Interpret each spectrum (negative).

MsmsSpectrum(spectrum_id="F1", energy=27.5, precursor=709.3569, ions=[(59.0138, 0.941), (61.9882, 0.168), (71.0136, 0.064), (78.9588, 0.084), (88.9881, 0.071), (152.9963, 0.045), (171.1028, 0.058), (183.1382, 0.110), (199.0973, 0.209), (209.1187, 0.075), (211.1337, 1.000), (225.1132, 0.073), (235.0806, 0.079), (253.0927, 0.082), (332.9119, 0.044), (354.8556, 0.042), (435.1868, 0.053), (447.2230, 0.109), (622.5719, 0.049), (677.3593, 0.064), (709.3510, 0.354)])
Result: By mass alone: 71.0136 C3H3O2-, 59.0138 C2H3O2-. Formula: undetermined. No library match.

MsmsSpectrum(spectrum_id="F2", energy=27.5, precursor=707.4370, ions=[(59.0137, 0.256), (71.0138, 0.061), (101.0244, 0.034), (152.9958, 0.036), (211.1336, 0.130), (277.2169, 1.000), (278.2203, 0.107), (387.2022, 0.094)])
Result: By mass alone: 71.0138 C3H3O2-, 59.0137 C2H3O2-. Formula: undetermined. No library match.

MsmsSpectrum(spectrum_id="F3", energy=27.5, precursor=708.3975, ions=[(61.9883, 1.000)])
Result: Best ion formula, uncertain: C37H58NO12-.

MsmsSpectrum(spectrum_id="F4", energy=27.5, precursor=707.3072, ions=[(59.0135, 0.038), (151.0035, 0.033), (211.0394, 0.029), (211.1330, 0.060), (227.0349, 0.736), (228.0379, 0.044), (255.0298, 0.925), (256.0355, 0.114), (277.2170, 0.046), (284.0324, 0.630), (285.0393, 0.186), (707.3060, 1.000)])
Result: Best ion formula, uncertain: C39H47O12-.
Ranked candidates for C39H48O12 [M-H]-: CCC=CCC=CCC=CCCCCCCCC(=O)OCC1OC(Oc2c(-c3ccc(O)cc3)oc3cc(O)cc(O)c3c2=O)C(O)C(O)C1O (in silico), p=0.15; not listed, p=0.85
Peaks: 707.3060 C39H47O12- precursor; 284.0324 C15H8O6-•; 277.2170 C18H29O2-; 227.0349 C13H7O4-; 59.0135 C2H3O2-

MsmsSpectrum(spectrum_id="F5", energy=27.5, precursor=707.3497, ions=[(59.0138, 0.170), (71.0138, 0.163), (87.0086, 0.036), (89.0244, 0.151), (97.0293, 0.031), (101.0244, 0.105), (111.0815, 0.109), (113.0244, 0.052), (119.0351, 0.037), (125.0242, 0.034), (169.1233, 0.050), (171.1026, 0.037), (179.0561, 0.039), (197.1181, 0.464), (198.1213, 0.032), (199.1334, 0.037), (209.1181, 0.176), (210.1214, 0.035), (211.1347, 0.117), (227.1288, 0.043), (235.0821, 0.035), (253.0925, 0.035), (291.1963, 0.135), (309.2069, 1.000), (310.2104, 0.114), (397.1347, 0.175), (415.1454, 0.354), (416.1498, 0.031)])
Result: Best ion formula, uncertain: C33H55O16-.
Peaks: 415.1454 C15H27O13-; 397.1347 C15H25O12-; 309.2069 C18H29O4-; 291.1963 C18H27O3-; 227.1288 C12H19O4-; 211.1347 C12H19O3-; 209.1181 C12H17O3-; 197.1181 C11H17O3-; 169.1233 C10H17O2-; 113.0244 C5H5O3-; 111.0815 C7H11O-; 101.0244 C4H5O3-; 89.0244 C3H5O3-; 71.0138 C3H3O2-; 59.0138 C2H3O2-

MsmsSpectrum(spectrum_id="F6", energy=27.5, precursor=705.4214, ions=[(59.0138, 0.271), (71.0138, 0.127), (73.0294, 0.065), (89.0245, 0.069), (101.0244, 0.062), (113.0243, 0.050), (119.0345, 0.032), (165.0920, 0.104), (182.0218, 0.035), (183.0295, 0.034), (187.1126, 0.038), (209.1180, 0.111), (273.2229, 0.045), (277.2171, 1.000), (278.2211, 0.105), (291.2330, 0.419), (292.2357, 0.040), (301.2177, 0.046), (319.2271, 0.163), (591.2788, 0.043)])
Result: By mass alone: 101.0244 C4H5O3-, 89.0245 C3H5O3-, 73.0294 C3H5O2-, 71.0138 C3H3O2-, 59.0138 C2H3O2-. Formula: undetermined. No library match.

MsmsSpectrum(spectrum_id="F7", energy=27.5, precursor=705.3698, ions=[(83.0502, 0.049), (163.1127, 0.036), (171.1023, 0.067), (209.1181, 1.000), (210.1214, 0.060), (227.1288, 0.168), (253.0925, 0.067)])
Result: Best ion formula, uncertain: C34H57O15-.
Peaks: 253.0925 C9H17O8-; 227.1288 C12H19O4-; 209.1181 C12H17O3-; 171.1023 C9H15O3-; 83.0502 C5H7O-

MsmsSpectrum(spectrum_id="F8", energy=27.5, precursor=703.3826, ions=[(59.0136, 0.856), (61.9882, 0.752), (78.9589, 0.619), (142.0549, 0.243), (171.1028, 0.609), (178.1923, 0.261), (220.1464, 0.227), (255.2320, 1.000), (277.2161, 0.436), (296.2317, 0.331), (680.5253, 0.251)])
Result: By mass alone: 171.1028 C9H15O3-, 59.0136 C2H3O2-. Formula: undetermined. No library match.

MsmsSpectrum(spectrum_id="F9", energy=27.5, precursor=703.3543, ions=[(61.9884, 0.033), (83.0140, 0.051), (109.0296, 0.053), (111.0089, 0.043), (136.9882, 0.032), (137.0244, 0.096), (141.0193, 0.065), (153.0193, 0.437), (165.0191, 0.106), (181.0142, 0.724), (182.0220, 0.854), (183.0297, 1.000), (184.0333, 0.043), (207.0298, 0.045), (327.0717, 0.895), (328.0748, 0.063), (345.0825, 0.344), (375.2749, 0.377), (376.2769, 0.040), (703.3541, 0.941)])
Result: Formula candidates: C34H55O15- (score 0.81, explains 95%). If C34H55O15-: fragments: 375.2749 C20H39O6-, 345.0825 C14H17O10-, 327.0717 C14H15O9-, 207.0298 C10H7O5-, 183.0297 C8H7O5-, 181.0142 C8H5O5-, 165.0191 C8H5O4-, 153.0193 C7H5O4-, 141.0193 C6H5O4-, 137.0244 C7H5O3-, 111.0089 C5H3O3-, 109.0296 C6H5O2-, 83.0140 C4H3O2-. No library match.

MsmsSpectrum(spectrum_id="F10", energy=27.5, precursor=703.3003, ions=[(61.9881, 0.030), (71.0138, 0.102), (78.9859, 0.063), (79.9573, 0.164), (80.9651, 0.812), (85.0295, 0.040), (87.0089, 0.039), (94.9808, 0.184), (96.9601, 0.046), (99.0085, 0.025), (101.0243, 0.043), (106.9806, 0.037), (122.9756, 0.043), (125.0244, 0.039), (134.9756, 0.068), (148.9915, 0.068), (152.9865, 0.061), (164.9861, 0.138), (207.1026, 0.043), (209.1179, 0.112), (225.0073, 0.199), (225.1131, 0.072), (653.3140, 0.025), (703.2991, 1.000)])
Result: Formula candidates: C33H51O14S- (score 0.70, explains 100%). If C33H51O14S-: main product ions: 225.1131 C12H17O4-, 225.0073 C6H9O7S-, 209.1179 C12H17O3-, 207.1026 C12H15O3-, 164.9861 C4H5O5S-, 152.9865 C3H5O5S-, 148.9915 C4H5O4S-, 134.9756 C3H3O4S-, 125.0244 C6H5O3-, 122.9756 C2H3O4S-, 106.9806 C2H3O3S-, 101.0243 C4H5O3-, 96.9601 HO4S-, 94.9808 CH3O3S-, 87.0089 C3H3O3-, 85.0295 C4H5O2-, 80.9651 HO3S-, 78.9859 CH3O2S-, 71.0138 C3H3O2-. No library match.

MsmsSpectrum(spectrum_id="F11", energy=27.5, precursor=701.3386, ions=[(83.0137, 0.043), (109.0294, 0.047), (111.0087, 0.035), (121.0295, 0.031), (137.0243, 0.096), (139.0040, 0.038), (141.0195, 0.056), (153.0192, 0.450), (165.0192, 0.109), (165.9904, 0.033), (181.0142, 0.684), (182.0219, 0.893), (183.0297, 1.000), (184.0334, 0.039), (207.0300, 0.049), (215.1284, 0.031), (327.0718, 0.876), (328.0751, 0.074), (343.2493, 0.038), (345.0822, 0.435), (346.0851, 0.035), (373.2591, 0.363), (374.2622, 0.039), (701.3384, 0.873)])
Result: Formula candidates: C34H53O15- (score 0.80, explains 98%). The first would be C34H54O15 as [M-H]-. If C34H53O15-: peaks explained: 373.2591 C20H37O6-, 345.0822 C14H17O10-, 327.0718 C14H15O9-, 207.0300 C10H7O5-, 183.0297 C8H7O5-, 181.0142 C8H5O5-, 165.0192 C8H5O4-, 153.0192 C7H5O4-, 141.0195 C6H5O4-, 137.0243 C7H5O3-, 109.0294 C6H5O2-, 83.0137 C4H3O2-. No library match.

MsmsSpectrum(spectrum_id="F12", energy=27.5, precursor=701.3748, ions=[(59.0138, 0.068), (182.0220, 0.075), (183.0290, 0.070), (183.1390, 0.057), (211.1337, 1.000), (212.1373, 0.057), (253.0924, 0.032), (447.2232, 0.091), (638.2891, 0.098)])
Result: By mass alone: 59.0138 C2H3O2-. Formula: undetermined. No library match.

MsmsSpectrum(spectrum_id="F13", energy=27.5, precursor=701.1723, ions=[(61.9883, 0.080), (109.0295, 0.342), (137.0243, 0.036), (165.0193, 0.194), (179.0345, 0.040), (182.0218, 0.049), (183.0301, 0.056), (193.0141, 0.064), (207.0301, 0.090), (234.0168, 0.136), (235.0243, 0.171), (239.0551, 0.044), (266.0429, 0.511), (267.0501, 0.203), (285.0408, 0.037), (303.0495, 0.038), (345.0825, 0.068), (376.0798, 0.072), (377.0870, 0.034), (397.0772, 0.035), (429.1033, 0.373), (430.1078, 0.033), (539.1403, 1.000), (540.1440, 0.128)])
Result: Best ion formula, uncertain: C33H33O17-.
Peaks: 539.1403 C24H27O14-; 429.1033 C18H21O12-; 345.0825 C14H17O10-; 266.0429 C12H10O7-•; 235.0243 C11H7O6-; 234.0168 C11H6O6-•; 207.0301 C10H7O5-; 193.0141 C9H5O5-; 183.0301 C8H7O5-; 179.0345 C9H7O4-; 165.0193 C8H5O4-; 109.0295 C6H5O2-

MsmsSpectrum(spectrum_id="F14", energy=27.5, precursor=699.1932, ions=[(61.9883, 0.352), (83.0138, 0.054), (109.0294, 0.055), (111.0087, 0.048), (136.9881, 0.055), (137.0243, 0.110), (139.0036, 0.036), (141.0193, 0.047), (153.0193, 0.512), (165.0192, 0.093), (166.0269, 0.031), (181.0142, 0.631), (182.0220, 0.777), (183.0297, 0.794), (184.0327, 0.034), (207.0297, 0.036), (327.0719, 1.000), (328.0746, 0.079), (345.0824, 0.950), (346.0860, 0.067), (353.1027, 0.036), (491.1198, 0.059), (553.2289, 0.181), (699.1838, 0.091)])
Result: Best ion formula, uncertain: C34H35O16-.
Peaks: 491.1198 C23H23O12-; 345.0824 C14H17O10-; 327.0719 C14H15O9-; 183.0297 C8H7O5-; 182.0220 C8H6O5-•; 181.0142 C8H5O5-; 165.0192 C8H5O4-; 153.0193 C7H5O4-; 141.0193 C6H5O4-; 137.0243 C7H5O3-; 111.0087 C5H3O3-; 109.0294 C6H5O2-; 83.0138 C4H3O2-

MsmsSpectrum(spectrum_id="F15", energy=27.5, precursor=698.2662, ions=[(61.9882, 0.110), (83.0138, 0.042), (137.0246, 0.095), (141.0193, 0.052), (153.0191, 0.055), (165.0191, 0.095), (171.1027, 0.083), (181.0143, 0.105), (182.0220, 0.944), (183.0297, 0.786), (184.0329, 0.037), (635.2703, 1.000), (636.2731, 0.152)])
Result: Formula candidates: C32H44NO16- (score 0.80, explains 92%). If C32H44NO16-: assigned ions: 183.0297 C8H7O5-, 181.0143 C8H5O5-, 171.1027 C9H15O3-, 165.0191 C8H5O4-, 153.0191 C7H5O4-, 141.0193 C6H5O4-, 137.0246 C7H5O3-, 83.0138 C4H3O2-. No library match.

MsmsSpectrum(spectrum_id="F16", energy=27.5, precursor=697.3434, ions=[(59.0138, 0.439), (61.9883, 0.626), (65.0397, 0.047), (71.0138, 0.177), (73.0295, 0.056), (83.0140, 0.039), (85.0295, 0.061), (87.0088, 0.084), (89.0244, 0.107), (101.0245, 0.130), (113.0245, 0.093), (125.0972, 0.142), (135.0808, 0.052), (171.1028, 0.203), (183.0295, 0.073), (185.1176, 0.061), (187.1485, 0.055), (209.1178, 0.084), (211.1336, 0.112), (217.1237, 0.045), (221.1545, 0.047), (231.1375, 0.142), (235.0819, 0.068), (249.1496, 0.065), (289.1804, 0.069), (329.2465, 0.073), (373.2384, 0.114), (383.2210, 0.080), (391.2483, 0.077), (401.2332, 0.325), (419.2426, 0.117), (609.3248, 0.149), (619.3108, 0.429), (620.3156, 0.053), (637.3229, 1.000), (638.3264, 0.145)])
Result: Best ion formula, uncertain: C35H53O14-.
Peaks: 637.3229 C33H49O12- (C2H4O2 lost); 401.2332 C24H33O5-; 391.2483 C23H35O5-; 373.2384 C23H33O4-; 289.1804 C18H25O3-; 249.1496 C15H21O3-; 235.0819 C9H15O7-; 221.1545 C14H21O2-; 217.1237 C14H17O2-; 211.1336 C12H19O3-; 209.1178 C12H17O3-; 183.0295 C8H7O5-; 171.1028 C9H15O3-; 125.0972 C8H13O-; 113.0245 C5H5O3-; 101.0245 C4H5O3-; 89.0244 C3H5O3-; 87.0088 C3H3O3-; 85.0295 C4H5O2-; 73.0295 C3H5O2-; 71.0138 C3H3O2-; 65.0397 C5H5-; 59.0138 C2H3O2-

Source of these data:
Species named by the depositors: Pleuropterus multiflorus
Instrument: Q Exactive
Data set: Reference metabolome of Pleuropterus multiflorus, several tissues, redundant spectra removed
